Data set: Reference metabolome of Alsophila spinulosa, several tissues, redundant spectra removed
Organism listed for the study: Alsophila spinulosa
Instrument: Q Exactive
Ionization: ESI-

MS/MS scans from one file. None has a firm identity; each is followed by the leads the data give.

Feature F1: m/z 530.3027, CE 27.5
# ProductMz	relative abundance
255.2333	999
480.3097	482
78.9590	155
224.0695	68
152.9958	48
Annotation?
Probably LPC 16:0, C24H50NO7P, as [M+Cl]-.
Annotated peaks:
- 255.2333 C16H31O2-

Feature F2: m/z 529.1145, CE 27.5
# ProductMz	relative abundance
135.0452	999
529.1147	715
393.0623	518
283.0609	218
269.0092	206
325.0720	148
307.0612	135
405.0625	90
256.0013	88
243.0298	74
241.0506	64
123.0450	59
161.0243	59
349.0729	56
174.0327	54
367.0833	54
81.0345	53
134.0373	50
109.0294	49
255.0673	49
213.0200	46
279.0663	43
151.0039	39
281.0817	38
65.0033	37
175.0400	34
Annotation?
Tentative composition C29H21O10-.
Annotated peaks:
- 529.1147 C29H21O10- (precursor)
- 405.0625 C22H13O8-
- 393.0623 C21H13O8-
- 367.0833 C20H15O7-
- 349.0729 C20H13O6-
- 325.0720 C18H13O6-
- 307.0612 C18H11O5-
- 283.0609 C16H11O5-
- 279.0663 C17H11O4-
- 255.0673 C15H11O4-
- 243.0298 C13H7O5-
- 241.0506 C14H9O4-
- 161.0243 C9H5O3-
- 135.0452 C8H7O2-
- 123.0450 C7H7O2-
- 109.0294 C6H5O2-
- 81.0345 C5H5O-

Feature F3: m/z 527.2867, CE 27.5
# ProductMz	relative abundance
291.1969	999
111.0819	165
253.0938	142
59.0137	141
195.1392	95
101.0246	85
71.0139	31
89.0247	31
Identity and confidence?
Ion C27H43O10-, likely [M-H]- of C27H44O10; structure open. Likely class: Fatty Acyls.
Annotated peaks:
- 291.1969 C18H27O3-
- 253.0938 C9H17O8-
- 195.1392 C12H19O2-
- 111.0819 C7H11O-
- 101.0246 C4H5O3-
- 59.0137 C2H3O2-

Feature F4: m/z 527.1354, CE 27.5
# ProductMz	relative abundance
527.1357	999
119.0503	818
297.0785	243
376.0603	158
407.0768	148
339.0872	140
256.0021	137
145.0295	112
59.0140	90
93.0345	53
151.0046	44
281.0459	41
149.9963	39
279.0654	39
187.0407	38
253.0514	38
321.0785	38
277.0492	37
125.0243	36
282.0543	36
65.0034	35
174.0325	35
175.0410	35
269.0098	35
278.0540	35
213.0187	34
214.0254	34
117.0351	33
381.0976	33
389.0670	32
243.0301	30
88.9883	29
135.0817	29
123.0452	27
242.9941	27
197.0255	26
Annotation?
Tentative composition C30H23O9-.
Annotated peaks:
- 527.1357 C30H23O9- (precursor)
- 407.0768 C22H15O8-
- 381.0976 C21H17O7-
- 376.0603 C21H12O7-•
- 339.0872 C19H15O6-
- 281.0459 C16H9O5-
- 253.0514 C15H9O4-
- 187.0407 C11H7O3-
- 175.0410 C10H7O3-
- 145.0295 C9H5O2-
- 125.0243 C6H5O3-
- 119.0503 C8H7O-
- 117.0351 C8H5O-
- 93.0345 C6H5O-
- 65.0034 C4HO-
- 59.0140 C2H3O2-

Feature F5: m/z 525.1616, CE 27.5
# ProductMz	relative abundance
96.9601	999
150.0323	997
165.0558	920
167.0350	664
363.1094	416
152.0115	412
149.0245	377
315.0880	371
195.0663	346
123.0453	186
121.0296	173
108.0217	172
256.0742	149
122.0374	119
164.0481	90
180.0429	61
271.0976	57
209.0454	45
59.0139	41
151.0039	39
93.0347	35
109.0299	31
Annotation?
Ion C24H29O13-, likely [M-H]- of C24H30O13; structure open.
Annotated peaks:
- 363.1094 C18H19O8-
- 315.0880 C17H15O6-
- 271.0976 C16H15O4-
- 256.0742 C15H12O4-•
- 209.0454 C10H9O5-
- 195.0663 C10H11O4-
- 167.0350 C8H7O4-
- 165.0558 C9H9O3-
- 152.0115 C7H4O4-•
- 150.0323 C8H6O3-•
- 149.0245 C8H5O3-
- 123.0453 C7H7O2-
- 122.0374 C7H6O2-•
- 121.0296 C7H5O2-
- 108.0217 C6H4O2-•
- 59.0139 C2H3O2-

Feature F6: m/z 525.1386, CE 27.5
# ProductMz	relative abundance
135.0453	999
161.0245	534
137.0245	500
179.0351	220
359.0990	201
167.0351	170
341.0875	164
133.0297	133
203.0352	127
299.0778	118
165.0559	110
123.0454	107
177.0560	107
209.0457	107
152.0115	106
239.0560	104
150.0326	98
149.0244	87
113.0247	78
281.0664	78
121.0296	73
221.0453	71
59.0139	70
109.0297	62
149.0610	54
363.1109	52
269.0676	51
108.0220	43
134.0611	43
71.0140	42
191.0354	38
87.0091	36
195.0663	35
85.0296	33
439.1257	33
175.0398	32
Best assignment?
Fragments with one fitting formula: 123.0454 C7H7O2-, 113.0247 C5H5O3-, 109.0297 C6H5O2-, 59.0139 C2H3O2-. Ranked ion formulas (unconfirmed): C20H30O14P- 0.48; C27H25O11- 0.19.

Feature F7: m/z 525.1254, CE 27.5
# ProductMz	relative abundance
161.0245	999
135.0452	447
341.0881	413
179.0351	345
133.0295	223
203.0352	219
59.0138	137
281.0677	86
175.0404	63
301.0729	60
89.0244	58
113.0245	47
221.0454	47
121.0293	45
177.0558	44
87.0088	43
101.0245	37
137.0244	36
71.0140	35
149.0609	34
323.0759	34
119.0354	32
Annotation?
Ion C23H25O14-, likely [M-H]- of C23H26O14; structure open.
Annotated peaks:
- 341.0881 C15H17O9-
- 301.0729 C16H13O6-
- 281.0677 C13H13O7-
- 221.0454 C11H9O5-
- 203.0352 C11H7O4-
- 179.0351 C9H7O4-
- 177.0558 C10H9O3-
- 175.0404 C10H7O3-
- 161.0245 C9H5O3-
- 135.0452 C8H7O2-
- 133.0295 C8H5O2-
- 121.0293 C7H5O2-
- 113.0245 C5H5O3-
- 89.0244 C3H5O3-
- 87.0088 C3H3O3-
- 59.0138 C2H3O2-

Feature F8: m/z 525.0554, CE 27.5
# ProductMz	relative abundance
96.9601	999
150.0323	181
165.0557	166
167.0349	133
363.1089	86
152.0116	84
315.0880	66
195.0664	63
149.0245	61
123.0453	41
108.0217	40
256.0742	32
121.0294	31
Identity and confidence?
Ranked ion formulas (unconfirmed): C18H21O16S- 0.16.

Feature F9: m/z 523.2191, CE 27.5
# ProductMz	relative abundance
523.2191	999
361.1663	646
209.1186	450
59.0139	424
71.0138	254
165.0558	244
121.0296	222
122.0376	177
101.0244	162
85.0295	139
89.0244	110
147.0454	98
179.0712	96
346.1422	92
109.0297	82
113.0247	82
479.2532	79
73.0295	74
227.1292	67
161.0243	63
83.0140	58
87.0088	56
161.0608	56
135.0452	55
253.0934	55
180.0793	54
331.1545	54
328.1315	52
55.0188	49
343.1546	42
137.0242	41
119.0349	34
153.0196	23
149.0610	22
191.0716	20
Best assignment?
Tentatively Secoisolariciresinol monoglucoside, COc1cc(CC(CO)C(COC2OC(CO)C(O)C(O)C2O)Cc2ccc(O)c(OC)c2)ccc1O or a related isomer (C26H36O11, [M-H]-). Likely class: Lignan glycosides.
Chance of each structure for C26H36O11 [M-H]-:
- Secoisolariciresinol monoglucoside, COc1cc(CC(CO)C(COC2OC(CO)C(O)C(O)C2O)Cc2ccc(O)c(OC)c2)ccc1O, p=0.54
- something else, p=0.46
Annotated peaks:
- 523.2191 C26H35O11- (precursor)
- 361.1663 C20H25O6-
- 346.1422 C19H22O6-•
- 343.1546 C20H23O5-
- 331.1545 C19H23O5-
- 253.0934 C9H17O8-
- 227.1292 C12H19O4-
- 209.1186 C12H17O3-
- 179.0712 C10H11O3-
- 165.0558 C9H9O3-
- 161.0608 C10H9O2-
- 161.0243 C9H5O3-
- 147.0454 C9H7O2-
- 137.0242 C7H5O3-
- 135.0452 C8H7O2-
- 122.0376 C7H6O2-•
- 121.0296 C7H5O2-
- 119.0349 C4H7O4-
- 113.0247 C5H5O3-
- 109.0297 C6H5O2-
- 101.0244 C4H5O3-
- 89.0244 C3H5O3-
- 87.0088 C3H3O3-
- 85.0295 C4H5O2-
- 83.0140 C4H3O2-
- 73.0295 C3H5O2-
- 71.0138 C3H3O2-
- 59.0139 C2H3O2-
- 55.0188 C3H3O-

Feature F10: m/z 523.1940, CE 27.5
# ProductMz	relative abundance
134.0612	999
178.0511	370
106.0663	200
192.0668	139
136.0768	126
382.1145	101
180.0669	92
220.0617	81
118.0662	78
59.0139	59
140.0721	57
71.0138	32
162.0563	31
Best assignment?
Fragments with one fitting formula: 140.0721 C7H10NO2-, 136.0768 C8H10NO-, 118.0662 C8H8N-, 106.0663 C7H8N-, 59.0139 C2H3O2-. Ranked ion formulas (unconfirmed): C24H31N2O11- 0.28.

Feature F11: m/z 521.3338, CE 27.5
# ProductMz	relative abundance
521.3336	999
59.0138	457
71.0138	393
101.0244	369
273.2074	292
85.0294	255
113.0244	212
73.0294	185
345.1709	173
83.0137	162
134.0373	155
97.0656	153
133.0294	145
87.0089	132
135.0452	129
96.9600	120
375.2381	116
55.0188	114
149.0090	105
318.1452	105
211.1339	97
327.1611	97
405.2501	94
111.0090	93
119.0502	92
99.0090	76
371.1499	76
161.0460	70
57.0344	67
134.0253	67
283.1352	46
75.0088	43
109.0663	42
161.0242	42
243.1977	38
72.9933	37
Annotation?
Tentative composition C26H49O10-.
Annotated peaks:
- 521.3336 C26H49O10- (precursor)
- 405.2501 C20H37O8-
- 375.2381 C19H35O7-
- 273.2074 C15H29O4-
- 243.1977 C14H27O3-
- 211.1339 C12H19O3-
- 161.0460 C6H9O5-
- 161.0242 C9H5O3-
- 149.0090 C4H5O6-
- 135.0452 C8H7O2-
- 134.0373 C8H6O2-•
- 133.0294 C8H5O2-
- 119.0502 C8H7O-
- 113.0244 C5H5O3-
- 111.0090 C5H3O3-
- 109.0663 C7H9O-
- 101.0244 C4H5O3-
- 99.0090 C4H3O3-
- 97.0656 C6H9O-
- 87.0089 C3H3O3-
- 85.0294 C4H5O2-
- 83.0137 C4H3O2-
- 75.0088 C2H3O3-
- 73.0294 C3H5O2-
- 72.9933 C2HO3-
- 71.0138 C3H3O2-
- 59.0138 C2H3O2-
- 57.0344 C3H5O-
- 55.0188 C3H3O-

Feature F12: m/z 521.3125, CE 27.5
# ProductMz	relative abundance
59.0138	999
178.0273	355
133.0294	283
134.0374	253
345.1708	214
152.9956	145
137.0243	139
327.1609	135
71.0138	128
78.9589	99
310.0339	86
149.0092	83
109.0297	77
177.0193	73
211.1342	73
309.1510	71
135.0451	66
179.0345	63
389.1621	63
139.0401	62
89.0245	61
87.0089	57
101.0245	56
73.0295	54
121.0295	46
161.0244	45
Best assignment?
Tentative composition C29H45O8-.
Annotated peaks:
- 345.1708 C20H25O5-
- 211.1342 C12H19O3-
- 179.0345 C9H7O4-
- 178.0273 C9H6O4-•
- 177.0193 C9H5O4-
- 161.0244 C9H5O3-
- 149.0092 C4H5O6-
- 139.0401 C7H7O3-
- 137.0243 C7H5O3-
- 135.0451 C8H7O2-
- 134.0374 C8H6O2-•
- 133.0294 C8H5O2-
- 121.0295 C7H5O2-
- 109.0297 C6H5O2-
- 101.0245 C4H5O3-
- 89.0245 C3H5O3-
- 87.0089 C3H3O3-
- 73.0295 C3H5O2-
- 71.0138 C3H3O2-
- 59.0138 C2H3O2-

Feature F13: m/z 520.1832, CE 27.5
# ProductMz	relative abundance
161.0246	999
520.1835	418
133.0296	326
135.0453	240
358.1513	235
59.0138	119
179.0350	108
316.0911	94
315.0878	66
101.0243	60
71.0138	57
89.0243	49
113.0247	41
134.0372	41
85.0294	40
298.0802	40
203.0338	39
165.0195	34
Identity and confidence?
Tentative composition C25H30NO11-.
Annotated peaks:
- 520.1835 C25H30NO11- (precursor)
- 358.1513 C16H24NO8-
- 315.0878 C17H15O6-
- 179.0350 C9H7O4-
- 161.0246 C9H5O3-
- 135.0453 C8H7O2-
- 133.0296 C8H5O2-
- 113.0247 C5H5O3-
- 101.0243 C4H5O3-
- 89.0243 C3H5O3-
- 85.0294 C4H5O2-
- 71.0138 C3H3O2-
- 59.0138 C2H3O2-

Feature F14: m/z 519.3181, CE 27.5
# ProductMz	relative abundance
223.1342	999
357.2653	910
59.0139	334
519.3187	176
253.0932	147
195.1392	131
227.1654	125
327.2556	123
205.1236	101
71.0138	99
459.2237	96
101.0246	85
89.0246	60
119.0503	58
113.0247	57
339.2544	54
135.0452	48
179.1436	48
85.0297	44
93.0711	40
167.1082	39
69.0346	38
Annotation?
Tentative composition C26H47O10-.
Annotated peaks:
- 519.3187 C26H47O10- (precursor)
- 357.2653 C20H37O5-
- 339.2544 C20H35O4-
- 253.0932 C9H17O8-
- 227.1654 C13H23O3-
- 223.1342 C13H19O3-
- 205.1236 C13H17O2-
- 195.1392 C12H19O2-
- 179.1436 C12H19O-
- 135.0452 C8H7O2-
- 119.0503 C8H7O-
- 113.0247 C5H5O3-
- 101.0246 C4H5O3-
- 93.0711 C7H9-
- 89.0246 C3H5O3-
- 85.0297 C4H5O2-
- 71.0138 C3H3O2-
- 59.0139 C2H3O2-

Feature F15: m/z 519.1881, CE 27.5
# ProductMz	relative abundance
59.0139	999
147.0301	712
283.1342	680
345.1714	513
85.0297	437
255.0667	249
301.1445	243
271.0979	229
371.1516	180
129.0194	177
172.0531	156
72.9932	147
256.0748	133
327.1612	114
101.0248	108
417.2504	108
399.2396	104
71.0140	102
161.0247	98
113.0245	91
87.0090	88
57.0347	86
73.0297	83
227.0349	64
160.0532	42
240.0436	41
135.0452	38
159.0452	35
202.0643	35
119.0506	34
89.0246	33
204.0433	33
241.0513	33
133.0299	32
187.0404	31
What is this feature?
Tentative composition C26H31O11-.
Annotated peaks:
- 345.1714 C20H25O5-
- 327.1612 C20H23O4-
- 301.1445 C18H21O4-
- 283.1342 C18H19O3-
- 271.0979 C16H15O4-
- 256.0748 C15H12O4-•
- 255.0667 C15H11O4-
- 227.0349 C13H7O4-
- 172.0531 C11H8O2-•
- 161.0247 C9H5O3-
- 147.0301 C5H7O5-
- 129.0194 C5H5O4-
- 113.0245 C5H5O3-
- 101.0248 C4H5O3-
- 87.0090 C3H3O3-
- 85.0297 C4H5O2-
- 73.0297 C3H5O2-
- 72.9932 C2HO3-
- 71.0140 C3H3O2-
- 59.0139 C2H3O2-
- 57.0347 C3H5O-

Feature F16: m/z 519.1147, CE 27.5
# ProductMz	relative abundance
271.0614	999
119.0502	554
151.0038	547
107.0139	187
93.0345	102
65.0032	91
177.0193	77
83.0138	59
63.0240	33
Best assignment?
Tentatively O=C(O)CC(=O)OCC1OC(Oc2cc(O)c3c(c2)OC(c2ccc(O)cc2)CC3=O)C(O)C(O)C1O or a related isomer (C24H24O13, [M-H]-). Likely class: Flavonoids.
Chance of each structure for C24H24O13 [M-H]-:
- O=C(O)CC(=O)OCC1OC(Oc2cc(O)c3c(c2)OC(c2ccc(O)cc2)CC3=O)C(O)C(O)C1O, p=0.35
- something else, p=0.65
Annotated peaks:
- 271.0614 C15H11O5-
- 177.0193 C9H5O4-
- 119.0502 C8H7O-
- 93.0345 C6H5O-
- 83.0138 C4H3O2-
- 65.0032 C4HO-
